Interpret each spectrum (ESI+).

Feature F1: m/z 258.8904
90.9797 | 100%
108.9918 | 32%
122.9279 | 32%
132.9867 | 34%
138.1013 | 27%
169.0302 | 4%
Reads as inorganic or metal-containing ion. This scan alone may not settle the call. Observed at 9.4 min.

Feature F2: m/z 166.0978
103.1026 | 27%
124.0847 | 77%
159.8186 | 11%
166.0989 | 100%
Best ion formula, uncertain: C8H12N3O+. This scan alone may not settle the call. Observed at 9.4 min.

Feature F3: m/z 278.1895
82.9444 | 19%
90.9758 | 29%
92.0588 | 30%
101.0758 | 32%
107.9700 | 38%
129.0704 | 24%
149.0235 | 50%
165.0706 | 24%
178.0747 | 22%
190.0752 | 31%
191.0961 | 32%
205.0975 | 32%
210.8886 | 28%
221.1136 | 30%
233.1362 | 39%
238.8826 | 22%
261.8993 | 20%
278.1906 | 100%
Composition C20H24N+; not identified further. This scan alone may not settle the call. Some main peaks are unassigned, so the spectrum may be mixed. Observed at 9.6 min.

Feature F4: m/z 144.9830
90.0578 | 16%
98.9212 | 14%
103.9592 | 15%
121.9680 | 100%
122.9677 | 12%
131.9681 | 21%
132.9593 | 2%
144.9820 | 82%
Probably not a sample metabolite as such: chromium adduct ion, CrC2H7NO3+. Observed at 9.6 min.

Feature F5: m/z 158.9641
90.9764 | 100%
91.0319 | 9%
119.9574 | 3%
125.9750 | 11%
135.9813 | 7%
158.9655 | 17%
Probably not a sample metabolite as such: salt cluster ion, C2H2O4Na3+. This scan alone may not settle the call. Observed at 9.7 min.

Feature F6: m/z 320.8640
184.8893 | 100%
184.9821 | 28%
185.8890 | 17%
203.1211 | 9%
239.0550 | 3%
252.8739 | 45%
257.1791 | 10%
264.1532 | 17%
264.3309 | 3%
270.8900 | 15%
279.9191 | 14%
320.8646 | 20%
Reads as inorganic or metal-containing ion. Observed at 9.8 min.

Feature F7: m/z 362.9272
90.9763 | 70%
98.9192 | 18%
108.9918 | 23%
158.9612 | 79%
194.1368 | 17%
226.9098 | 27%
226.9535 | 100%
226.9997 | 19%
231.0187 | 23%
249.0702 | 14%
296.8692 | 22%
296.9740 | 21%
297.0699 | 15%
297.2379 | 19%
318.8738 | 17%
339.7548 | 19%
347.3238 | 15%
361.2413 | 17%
Reads as inorganic or metal-containing ion. This scan alone may not settle the call. Observed at 9.9 min.

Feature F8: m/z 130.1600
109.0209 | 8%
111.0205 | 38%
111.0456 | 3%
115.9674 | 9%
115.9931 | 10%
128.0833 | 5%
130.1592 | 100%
Best ion formula, uncertain: C8H20N+. Observed at 9.9 min.

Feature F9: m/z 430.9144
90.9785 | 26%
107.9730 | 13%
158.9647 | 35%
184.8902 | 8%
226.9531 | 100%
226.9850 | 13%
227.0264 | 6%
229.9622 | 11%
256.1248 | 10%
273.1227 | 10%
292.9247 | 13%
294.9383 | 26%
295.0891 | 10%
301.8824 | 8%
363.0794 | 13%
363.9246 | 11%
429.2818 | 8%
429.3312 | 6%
Reads as inorganic or metal-containing ion. This scan alone may not settle the call. Observed at 9.9 min.

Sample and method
Organism: Homo sapiens
MS platform: maXis
Study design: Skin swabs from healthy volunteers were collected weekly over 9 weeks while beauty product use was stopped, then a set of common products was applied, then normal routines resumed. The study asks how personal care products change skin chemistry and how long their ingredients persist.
Clinical group: healthy
Treatment: personal products resumed
Time: week 9
Method: C18 positive ESI, maXis Q-TOF
Material: skin swab, Face
Title: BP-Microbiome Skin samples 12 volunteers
